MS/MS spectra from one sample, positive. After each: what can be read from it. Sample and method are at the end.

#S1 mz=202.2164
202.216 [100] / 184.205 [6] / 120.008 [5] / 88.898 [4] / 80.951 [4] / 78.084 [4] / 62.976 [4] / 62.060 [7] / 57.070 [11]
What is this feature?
Ion formula C12H28NO+; adduct and structure open. It comes off at 261 s.

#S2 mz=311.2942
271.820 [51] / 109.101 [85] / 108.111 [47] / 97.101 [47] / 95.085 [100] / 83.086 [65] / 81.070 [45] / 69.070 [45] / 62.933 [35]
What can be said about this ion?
C20H39O2+; most likely C20H38O2 as [M+H]+. No structure assigned. It comes off at 457 s.
Peak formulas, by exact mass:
- 69.070 C5H9+
- 81.070 C6H9+
- 83.086 C6H11+
- 95.085 C7H11+
- 97.101 C7H13+
- 109.101 C8H13+

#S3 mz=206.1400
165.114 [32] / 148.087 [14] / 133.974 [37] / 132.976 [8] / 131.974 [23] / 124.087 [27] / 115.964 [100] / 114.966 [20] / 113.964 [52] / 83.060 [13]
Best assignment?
Ion formula C10H16N5+; adduct and structure open. This scan alone may not settle the call. Much of the strong signal is not assigned to this ion. It comes off at 715 s.

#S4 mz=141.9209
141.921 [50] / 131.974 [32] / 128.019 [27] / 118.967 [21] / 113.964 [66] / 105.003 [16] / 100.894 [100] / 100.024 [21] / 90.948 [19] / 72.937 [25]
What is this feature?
Reads as inorganic or metal-containing ion. It comes off at 19 s.

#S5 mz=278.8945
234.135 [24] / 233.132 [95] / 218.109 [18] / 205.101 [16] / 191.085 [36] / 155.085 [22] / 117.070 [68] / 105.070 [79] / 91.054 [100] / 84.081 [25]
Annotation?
No formula scored well. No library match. It comes off at 265 s.

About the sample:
Acquired on: Q Exactive
Run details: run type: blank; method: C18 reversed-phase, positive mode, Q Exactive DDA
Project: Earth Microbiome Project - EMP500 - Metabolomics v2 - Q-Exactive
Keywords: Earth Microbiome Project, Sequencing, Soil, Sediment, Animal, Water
